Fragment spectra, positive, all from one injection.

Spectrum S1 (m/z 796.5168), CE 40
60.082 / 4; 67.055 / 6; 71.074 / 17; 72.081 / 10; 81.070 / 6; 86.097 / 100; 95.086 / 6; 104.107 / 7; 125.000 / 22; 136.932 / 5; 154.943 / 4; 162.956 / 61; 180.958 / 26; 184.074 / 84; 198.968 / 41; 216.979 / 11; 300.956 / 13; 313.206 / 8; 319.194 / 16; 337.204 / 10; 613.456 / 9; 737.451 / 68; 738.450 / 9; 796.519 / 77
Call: Small ions: 104.107 C5H14NO+, 95.086 C7H11+, 86.097 C5H12N+, 81.070 C6H9+, 72.081 C4H10N+, 67.055 C5H7+. Retention time: 11.6 min.

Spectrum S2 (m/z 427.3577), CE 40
55.055 / 20 (C4H7+); 56.965 / 5; 57.071 / 6 (C4H9+); 67.055 / 4 (C5H7+); 69.071 / 22 (C5H9+); 71.086 / 5 (C5H11+); 81.070 / 14 (C6H9+); 83.086 / 42 (C6H11+); 84.960 / 6; 88.953 / 11; 90.977 / 8; 93.070 / 4 (C7H9+); 95.086 / 9 (C7H11+); 97.102 / 6 (C7H13+); 107.086 / 7 (C8H11+); 109.101 / 6 (C8H13+); 121.101 / 5 (C9H13+); 133.101 / 4 (C10H13+); 159.117 / 5 (C12H15+); 175.112 / 4 (C12H15O+); 232.929 / 4; 360.323 / 6; 379.267 / 4; 381.283 / 11; 397.277 / 4; 399.295 / 31; 409.348 / 6 (C29H45O+); 427.357 / 100 (precursor)
Call: Likely formula C29H46O2 ([M+H]+, ion C29H47O2+). Class: Steroids and steroid derivatives. Confidence 0.90. Retention time: 11.6 min.
Possible structures for C29H46O2 [M+H]+ (probability): 6-Hydroxystigmasta-4,22-dien-3-one, CCC(C=CC(C)C1CCC2C3CC(O)C4=CC(=O)CCC4(C)C3CCC12C)C(C)C (0.10) | 7-Oxostigmasterol, CCC(C=CC(C)C1CCC2C3C(=O)C=C4CC(O)CCC4(C)C3CCC12C)C(C)C (0.10) | CCC(C=CC(C)C1CCC2C3CC(=O)C4CC5OC5CC4(C)C3CCC12C)C(C)C (0.07) | CCC(C=CC(C)C1CCC2C3CC=C4CC(O)CC(=O)C4(C)C3CCC12C)C(C)C (0.04) | other (0.69)

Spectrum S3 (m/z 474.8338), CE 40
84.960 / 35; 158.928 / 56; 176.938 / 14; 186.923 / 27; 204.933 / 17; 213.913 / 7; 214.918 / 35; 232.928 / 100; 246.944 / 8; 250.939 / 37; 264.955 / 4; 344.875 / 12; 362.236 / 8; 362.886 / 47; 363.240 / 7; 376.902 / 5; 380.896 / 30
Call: Likely inorganic or metal-containing ion. Confidence 0.80. Retention time: 11.6 min.

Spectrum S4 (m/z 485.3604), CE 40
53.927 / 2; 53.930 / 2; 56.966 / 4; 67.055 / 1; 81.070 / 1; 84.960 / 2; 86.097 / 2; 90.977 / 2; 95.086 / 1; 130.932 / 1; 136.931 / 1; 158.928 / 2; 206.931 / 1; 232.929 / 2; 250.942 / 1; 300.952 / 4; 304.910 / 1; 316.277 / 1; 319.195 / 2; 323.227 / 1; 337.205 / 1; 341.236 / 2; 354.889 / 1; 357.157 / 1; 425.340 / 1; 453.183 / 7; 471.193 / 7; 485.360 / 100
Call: Mass differences fit C2H4O2 to 425.340. Small ions: 95.086 C7H11+, 86.097 C5H12N+, 81.070 C6H9+, 67.055 C5H7+. Retention time: 11.6 min.

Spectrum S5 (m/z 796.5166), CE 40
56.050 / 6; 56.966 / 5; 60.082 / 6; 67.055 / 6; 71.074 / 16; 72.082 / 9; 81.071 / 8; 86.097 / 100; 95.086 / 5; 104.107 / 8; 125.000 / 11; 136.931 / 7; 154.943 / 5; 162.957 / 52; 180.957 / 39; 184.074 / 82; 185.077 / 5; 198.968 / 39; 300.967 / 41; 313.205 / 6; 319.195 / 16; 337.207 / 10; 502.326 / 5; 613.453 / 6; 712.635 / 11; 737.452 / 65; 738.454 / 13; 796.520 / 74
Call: Small ions: 104.107 C5H14NO+, 86.097 C5H12N+, 81.071 C6H9+, 72.082 C4H10N+, 67.055 C5H7+, 60.082 C3H10N+, 56.050 C3H6N+. Retention time: 11.6 min.

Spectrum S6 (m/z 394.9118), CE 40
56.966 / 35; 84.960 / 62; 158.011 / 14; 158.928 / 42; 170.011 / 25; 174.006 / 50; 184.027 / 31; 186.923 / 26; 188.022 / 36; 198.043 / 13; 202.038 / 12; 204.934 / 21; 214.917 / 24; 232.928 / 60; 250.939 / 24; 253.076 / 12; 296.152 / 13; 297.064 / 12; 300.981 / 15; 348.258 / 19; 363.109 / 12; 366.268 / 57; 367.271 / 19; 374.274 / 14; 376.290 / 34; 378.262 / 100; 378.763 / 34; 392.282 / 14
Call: Unknown. The spectrum may be mixed. Retention time: 11.6 min.

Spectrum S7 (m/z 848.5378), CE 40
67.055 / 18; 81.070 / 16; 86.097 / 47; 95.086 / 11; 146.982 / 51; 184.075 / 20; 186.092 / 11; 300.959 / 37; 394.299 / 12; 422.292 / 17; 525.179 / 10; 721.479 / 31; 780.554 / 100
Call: Small ions: 95.086 C7H11+, 86.097 C5H12N+, 81.070 C6H9+, 67.055 C5H7+. Retention time: 11.6 min.

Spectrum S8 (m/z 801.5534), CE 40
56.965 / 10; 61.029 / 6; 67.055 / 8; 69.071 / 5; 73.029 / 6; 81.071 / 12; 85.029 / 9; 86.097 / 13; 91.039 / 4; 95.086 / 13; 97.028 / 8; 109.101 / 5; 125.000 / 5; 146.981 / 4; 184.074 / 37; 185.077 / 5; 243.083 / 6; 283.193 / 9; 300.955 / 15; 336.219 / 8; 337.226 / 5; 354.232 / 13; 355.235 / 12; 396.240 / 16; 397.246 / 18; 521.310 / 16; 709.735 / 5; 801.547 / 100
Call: Small ions: 109.101 C8H13+, 95.086 C7H11+, 91.039 C3H7O3+, 86.097 C5H12N+, 85.029 C4H5O2+, 81.071 C6H9+, 73.029 C3H5O2+, 69.071 C5H9+, 67.055 C5H7+, 61.029 C2H5O2+. Retention time: 11.6 min.

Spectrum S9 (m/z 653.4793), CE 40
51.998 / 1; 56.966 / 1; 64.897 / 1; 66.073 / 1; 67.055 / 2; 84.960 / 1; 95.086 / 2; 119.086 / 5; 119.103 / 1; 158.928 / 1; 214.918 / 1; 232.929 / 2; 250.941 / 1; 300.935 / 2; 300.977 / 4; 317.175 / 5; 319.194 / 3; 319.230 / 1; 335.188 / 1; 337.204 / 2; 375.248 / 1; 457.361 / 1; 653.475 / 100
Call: Small ions: 119.086 C9H11+, 95.086 C7H11+, 67.055 C5H7+. Retention time: 11.6 min.

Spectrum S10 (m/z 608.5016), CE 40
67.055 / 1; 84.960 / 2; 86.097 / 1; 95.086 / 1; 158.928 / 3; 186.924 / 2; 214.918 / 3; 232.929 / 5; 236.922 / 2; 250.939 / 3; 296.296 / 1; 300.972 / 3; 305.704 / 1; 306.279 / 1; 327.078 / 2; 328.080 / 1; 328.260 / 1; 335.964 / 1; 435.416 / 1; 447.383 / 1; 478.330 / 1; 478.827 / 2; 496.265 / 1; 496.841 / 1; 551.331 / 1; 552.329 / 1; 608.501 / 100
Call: Likely inorganic or metal-containing ion. Confidence 0.80. Retention time: 11.6 min.

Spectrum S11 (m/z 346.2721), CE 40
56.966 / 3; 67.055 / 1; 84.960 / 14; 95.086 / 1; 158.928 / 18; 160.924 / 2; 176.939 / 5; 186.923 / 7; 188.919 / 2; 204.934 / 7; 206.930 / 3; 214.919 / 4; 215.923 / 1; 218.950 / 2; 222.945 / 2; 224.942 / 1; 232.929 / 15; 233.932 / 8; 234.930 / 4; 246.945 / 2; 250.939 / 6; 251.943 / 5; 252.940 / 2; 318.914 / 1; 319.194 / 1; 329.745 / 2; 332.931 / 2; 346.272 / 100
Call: Small ions: 95.086 C7H11+, 67.055 C5H7+. Retention time: 11.6 min.

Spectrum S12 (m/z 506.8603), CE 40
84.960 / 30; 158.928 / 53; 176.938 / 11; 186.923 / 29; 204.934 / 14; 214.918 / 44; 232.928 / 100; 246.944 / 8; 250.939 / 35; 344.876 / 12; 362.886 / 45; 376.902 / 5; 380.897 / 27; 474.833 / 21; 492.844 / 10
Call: Likely inorganic or metal-containing ion. Confidence 0.80. Retention time: 11.6 min.

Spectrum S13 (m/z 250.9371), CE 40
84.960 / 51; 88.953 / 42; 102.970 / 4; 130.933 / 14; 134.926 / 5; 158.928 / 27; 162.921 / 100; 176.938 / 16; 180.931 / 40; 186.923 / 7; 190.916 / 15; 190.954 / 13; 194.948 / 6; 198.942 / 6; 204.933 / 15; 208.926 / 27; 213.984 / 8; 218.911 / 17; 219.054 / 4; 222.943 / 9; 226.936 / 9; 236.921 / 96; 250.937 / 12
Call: Likely inorganic or metal-containing ion. Confidence 0.80. Retention time: 11.6 min.

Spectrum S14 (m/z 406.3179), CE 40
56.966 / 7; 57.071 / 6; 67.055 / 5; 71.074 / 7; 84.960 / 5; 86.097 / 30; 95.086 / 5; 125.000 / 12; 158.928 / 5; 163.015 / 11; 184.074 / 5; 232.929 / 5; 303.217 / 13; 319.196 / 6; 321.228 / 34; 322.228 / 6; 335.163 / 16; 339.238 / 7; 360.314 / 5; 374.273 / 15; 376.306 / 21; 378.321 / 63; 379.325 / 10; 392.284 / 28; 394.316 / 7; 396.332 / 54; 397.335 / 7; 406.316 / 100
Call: Small ions: 95.086 C7H11+, 86.097 C5H12N+, 67.055 C5H7+, 57.071 C4H9+. Retention time: 11.6 min.

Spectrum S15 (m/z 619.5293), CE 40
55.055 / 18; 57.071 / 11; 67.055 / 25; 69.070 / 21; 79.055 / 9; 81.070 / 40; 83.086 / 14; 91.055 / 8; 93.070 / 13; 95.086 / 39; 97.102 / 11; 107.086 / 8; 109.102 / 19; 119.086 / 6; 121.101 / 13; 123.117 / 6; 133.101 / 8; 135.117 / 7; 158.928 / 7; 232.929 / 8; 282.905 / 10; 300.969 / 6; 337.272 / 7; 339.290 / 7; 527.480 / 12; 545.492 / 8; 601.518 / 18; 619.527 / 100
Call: Small ions: 135.117 C10H15+, 133.101 C10H13+, 123.117 C9H15+, 121.101 C9H13+, 119.086 C9H11+, 109.102 C8H13+, 107.086 C8H11+, 97.102 C7H13+, 95.086 C7H11+, 93.070 C7H9+, 91.055 C7H7+, 83.086 C6H11+, 81.070 C6H9+, 79.055 C6H7+, 69.070 C5H9+, 67.055 C5H7+, 57.071 C4H9+, 55.055 C4H7+. Retention time: 11.6 min.

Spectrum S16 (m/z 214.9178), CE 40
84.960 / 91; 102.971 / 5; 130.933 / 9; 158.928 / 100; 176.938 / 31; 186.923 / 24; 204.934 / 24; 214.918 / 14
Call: Likely inorganic or metal-containing ion. Confidence 0.80. Retention time: 11.6 min.

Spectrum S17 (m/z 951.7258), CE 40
67.055 / 6 (C5H7+); 69.071 / 2 (C5H9+); 74.880 / 1; 79.055 / 3 (C6H7+); 81.070 / 7 (C6H9+); 83.086 / 1 (C6H11+); 93.070 / 2 (C7H9+); 95.086 / 5 (C7H11+); 107.086 / 2 (C8H11+); 300.935 / 2; 300.977 / 6; 353.230 / 4 (C18H34NaO5+); 469.865 / 1; 671.485 / 5 (C39H68NaO7+); 709.477 / 2; 951.725 / 100 (precursor)
Call: Ion formula probably C57H100NaO9+. Retention time: 11.6 min.

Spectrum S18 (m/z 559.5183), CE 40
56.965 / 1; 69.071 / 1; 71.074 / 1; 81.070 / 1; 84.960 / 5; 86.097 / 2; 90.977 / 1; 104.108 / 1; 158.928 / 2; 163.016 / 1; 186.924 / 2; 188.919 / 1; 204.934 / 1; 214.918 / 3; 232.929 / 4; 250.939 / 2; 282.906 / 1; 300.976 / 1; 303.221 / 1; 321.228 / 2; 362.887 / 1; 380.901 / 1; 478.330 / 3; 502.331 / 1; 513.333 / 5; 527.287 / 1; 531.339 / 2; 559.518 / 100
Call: Likely inorganic or metal-containing ion. This scan alone may not settle the call. Confidence 0.78. Retention time: 11.6 min.

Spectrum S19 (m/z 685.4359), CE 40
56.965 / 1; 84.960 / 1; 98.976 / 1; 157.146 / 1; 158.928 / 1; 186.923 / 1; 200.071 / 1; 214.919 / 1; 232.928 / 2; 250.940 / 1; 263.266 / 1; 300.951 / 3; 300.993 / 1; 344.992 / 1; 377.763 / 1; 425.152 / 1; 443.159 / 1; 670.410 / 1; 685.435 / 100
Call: Ion formula C42H63NaO4P+; adduct and structure open. Another ion of the same compound would help confirm this. Retention time: 11.6 min.

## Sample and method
Organism or sample type: Triticum aestivum
Mass spectrometer: Thermo Q Exactive HF-X Orbitrap
Sample: strain: Zhengmai 7698; material: grain; extract: 80% methanol; method: positive polarity, C18; cultivar: ZM7698; sample source: wheat grains
Data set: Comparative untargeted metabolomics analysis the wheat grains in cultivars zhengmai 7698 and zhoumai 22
